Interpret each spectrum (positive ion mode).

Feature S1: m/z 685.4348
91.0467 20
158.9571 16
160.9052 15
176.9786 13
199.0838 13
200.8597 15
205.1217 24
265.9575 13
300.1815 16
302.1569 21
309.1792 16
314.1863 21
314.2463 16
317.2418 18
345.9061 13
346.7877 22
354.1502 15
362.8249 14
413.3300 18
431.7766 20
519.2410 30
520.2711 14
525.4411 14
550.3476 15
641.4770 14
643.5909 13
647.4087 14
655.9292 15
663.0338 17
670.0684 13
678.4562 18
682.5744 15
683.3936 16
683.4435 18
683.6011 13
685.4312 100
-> Ion formula C42H63NaO4P+; adduct and structure open. Another ion of the same compound would help confirm this. It comes off at 7.7 min.

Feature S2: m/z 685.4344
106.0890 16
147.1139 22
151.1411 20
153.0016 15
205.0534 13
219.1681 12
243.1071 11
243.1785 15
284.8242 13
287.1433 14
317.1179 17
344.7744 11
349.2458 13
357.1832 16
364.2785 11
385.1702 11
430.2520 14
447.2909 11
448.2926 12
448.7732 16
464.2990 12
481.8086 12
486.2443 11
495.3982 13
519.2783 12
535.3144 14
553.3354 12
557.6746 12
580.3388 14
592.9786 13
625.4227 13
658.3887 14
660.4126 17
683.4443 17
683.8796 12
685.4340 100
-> Ion formula probably C42H63NaO4P+. Another ion of the same compound would help confirm this. It comes off at 7.7 min.

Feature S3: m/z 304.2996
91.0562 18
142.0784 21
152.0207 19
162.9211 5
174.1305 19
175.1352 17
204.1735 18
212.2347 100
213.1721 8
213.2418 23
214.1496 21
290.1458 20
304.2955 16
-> Ion formula C21H38N+; adduct and structure open. It comes off at 7.7 min.

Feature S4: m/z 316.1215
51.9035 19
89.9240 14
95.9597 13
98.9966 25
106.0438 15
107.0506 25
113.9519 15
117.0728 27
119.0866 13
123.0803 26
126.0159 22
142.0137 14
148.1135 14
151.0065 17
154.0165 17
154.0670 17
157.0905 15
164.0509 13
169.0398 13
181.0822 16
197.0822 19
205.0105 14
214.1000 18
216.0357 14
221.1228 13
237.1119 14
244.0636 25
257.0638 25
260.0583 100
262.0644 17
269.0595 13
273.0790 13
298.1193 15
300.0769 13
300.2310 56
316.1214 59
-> Mass differences fit C4H8 to 260.0583. [M+H]+ of C17H18ClN3O; best candidate, uncertain: Bumetrizole, Cc1cc(-n2nc3ccc(Cl)cc3n2)c(O)c(C(C)(C)C)c1. It comes off at 7.8 min.

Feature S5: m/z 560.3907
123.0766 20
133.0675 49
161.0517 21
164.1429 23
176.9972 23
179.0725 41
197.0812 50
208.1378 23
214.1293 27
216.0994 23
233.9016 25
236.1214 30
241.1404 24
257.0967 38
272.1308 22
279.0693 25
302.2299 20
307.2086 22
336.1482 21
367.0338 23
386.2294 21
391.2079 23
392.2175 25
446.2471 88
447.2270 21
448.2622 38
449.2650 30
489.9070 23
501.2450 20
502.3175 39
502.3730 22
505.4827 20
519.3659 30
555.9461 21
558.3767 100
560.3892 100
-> Ion formula probably C31H55NNaO6+. A better scan would help confirm this. It comes off at 7.8 min.

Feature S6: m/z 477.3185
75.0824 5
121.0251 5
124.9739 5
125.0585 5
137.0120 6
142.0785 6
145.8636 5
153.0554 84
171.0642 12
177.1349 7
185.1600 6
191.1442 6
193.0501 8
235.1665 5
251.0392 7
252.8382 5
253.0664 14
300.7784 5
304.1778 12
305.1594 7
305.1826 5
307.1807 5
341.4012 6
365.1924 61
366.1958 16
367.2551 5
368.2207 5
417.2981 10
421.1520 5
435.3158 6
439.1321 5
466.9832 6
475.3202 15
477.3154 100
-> Mass differences fit C2H4O2 to 417.2981. C26H46NaO6+; most likely C26H46O6 as [M+Na]+. No structure assigned. A better scan would help confirm this. Confidence 0.84. It comes off at 7.9 min.

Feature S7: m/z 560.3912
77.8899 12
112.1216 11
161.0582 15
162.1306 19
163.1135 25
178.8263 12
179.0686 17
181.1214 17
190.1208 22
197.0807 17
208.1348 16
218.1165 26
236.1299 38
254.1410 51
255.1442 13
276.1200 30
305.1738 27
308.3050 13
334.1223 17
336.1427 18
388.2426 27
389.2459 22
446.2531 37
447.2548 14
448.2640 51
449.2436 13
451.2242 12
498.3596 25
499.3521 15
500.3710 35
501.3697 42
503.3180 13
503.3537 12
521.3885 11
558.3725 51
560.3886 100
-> Mass differences fit C2H4O2 to 500.3710. C31H55NNaO6+; most likely C31H55NO6 as [M+Na]+. No structure assigned. A better scan would help confirm this. Confidence 0.71. It comes off at 7.9 min.

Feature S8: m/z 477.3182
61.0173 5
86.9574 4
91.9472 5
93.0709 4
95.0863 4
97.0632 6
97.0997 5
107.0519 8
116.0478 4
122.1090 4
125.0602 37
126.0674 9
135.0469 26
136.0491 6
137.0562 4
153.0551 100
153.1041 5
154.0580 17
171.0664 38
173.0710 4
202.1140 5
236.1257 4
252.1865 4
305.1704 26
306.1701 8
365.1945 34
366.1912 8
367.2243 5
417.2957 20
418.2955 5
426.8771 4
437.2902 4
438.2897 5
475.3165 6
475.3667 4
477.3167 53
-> Mass differences fit C2H4O2 to 417.2957. C26H46NaO6+; most likely C26H46O6 as [M+Na]+. No structure assigned. Confidence 0.86. It comes off at 7.9 min.
Ranked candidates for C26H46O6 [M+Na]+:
- CCCCC(CC)COC(=O)C1CCC(OC(C)=O)CC1C(=O)OCC(CC)CCCC (in silico), p=0.06
- CCCCC(CC)COC(=O)C1CC(OC(C)=O)CC(C(=O)OCC(CC)CCCC)C1 (in silico), p=0.04
- none of these, p=0.90

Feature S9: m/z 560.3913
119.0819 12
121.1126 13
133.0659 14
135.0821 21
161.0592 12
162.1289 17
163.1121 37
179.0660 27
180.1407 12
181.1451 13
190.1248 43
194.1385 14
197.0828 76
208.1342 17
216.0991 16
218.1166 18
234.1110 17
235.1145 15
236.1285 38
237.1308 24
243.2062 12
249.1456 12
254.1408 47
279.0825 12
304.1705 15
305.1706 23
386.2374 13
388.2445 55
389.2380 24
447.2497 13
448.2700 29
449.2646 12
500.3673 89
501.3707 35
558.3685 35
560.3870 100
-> Mass differences fit C2H4O2 to 500.3673. C31H55NNaO6+; most likely C31H55NO6 as [M+Na]+. No structure assigned. A better scan would help confirm this. Confidence 0.72. It comes off at 7.9 min.

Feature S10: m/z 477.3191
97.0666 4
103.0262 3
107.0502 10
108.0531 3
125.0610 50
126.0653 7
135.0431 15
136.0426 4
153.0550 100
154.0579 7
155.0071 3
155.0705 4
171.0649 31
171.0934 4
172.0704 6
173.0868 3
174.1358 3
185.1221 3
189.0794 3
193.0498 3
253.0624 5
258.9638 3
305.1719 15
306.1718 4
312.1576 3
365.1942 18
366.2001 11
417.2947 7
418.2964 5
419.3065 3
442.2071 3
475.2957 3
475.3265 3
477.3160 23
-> C26H46NaO6+; most likely C26H46O6 as [M+Na]+. No structure assigned. Confidence 0.87. It comes off at 7.9 min.
Ranked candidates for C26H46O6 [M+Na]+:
- CCCCC(CC)COC(=O)C1CCC(OC(C)=O)CC1C(=O)OCC(CC)CCCC (in silico), p=0.06
- CCCCC(CC)COC(=O)C1CC(OC(C)=O)CC(C(=O)OCC(CC)CCCC)C1 (in silico), p=0.04
- none of these, p=0.90

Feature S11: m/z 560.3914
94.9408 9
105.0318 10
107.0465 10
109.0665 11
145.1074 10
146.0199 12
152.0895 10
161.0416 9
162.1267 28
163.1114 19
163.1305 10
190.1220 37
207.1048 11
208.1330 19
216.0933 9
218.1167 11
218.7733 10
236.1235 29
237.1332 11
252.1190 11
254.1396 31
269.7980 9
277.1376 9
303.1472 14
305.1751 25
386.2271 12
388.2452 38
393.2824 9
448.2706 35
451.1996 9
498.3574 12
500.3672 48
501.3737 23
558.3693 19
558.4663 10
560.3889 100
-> Mass differences fit C2H4O2 to 500.3672. C31H55NNaO6+; most likely C31H55NO6 as [M+Na]+. No structure assigned. A better scan would help confirm this. Confidence 0.75. It comes off at 7.9 min.

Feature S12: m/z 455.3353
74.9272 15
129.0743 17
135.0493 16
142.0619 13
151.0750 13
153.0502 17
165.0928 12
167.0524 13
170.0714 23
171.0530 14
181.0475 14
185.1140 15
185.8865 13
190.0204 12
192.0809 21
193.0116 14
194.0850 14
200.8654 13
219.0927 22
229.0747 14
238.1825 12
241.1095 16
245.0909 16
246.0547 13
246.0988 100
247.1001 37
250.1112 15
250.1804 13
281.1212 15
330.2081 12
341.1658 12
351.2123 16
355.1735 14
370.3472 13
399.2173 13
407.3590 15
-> Ion formula probably C26H47O6+. Another ion of the same compound would help confirm this. Much of the strong signal is not assigned to this ion. It comes off at 7.9 min.

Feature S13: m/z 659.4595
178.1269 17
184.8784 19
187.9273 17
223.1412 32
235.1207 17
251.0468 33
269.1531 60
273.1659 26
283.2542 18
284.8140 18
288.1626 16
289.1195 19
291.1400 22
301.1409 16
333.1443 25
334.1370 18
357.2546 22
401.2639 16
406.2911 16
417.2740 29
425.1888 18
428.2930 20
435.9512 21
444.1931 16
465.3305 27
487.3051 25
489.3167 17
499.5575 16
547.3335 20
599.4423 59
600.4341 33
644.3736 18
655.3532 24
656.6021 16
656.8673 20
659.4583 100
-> C36H64N2NaO7+; most likely C36H64N2O7 as [M+Na]+. No structure assigned. A better scan would help confirm this. Confidence 0.73. It comes off at 7.9 min.

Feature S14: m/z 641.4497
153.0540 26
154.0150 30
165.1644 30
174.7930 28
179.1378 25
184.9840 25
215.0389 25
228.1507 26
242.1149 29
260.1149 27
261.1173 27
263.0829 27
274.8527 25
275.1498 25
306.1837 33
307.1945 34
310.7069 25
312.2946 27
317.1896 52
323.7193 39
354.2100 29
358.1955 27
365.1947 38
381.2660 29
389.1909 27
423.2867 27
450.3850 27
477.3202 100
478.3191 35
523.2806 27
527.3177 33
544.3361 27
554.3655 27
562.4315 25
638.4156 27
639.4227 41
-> Ion formula probably C36H62N2NaO6+. Another ion of the same compound would help confirm this. Confidence 0.65. It comes off at 7.9 min.

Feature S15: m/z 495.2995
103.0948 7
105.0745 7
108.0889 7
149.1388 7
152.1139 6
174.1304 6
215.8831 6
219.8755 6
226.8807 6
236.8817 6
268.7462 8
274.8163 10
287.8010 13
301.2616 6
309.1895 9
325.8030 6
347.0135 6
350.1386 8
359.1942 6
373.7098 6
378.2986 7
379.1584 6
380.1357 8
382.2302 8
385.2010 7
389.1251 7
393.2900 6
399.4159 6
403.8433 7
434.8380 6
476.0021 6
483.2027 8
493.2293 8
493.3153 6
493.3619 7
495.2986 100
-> Ion formula probably C29H45NaO3P+. Another ion of the same compound would help confirm this. It comes off at 8.0 min.

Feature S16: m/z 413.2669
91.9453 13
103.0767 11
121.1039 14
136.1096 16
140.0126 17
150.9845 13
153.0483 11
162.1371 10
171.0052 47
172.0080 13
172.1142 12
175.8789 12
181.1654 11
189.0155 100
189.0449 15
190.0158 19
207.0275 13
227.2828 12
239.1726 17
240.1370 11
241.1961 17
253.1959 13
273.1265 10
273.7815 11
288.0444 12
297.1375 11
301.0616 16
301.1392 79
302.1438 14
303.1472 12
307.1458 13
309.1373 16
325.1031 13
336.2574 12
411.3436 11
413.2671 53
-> [M+Na]+ of C24H38O4; a weak lead is Diisooctyl phthalate, CC(C)CCCCCOC(=O)c1ccccc1C(=O)OCCCCCC(C)C or something close to it. Much of the strong signal is not assigned to this ion. It comes off at 8.0 min.

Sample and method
Mass spectrometer: maXis
This injection: extract: methanol; dose: 10 µM; run type: standard
Data set: NIH Pharmacologically Active Library
Repository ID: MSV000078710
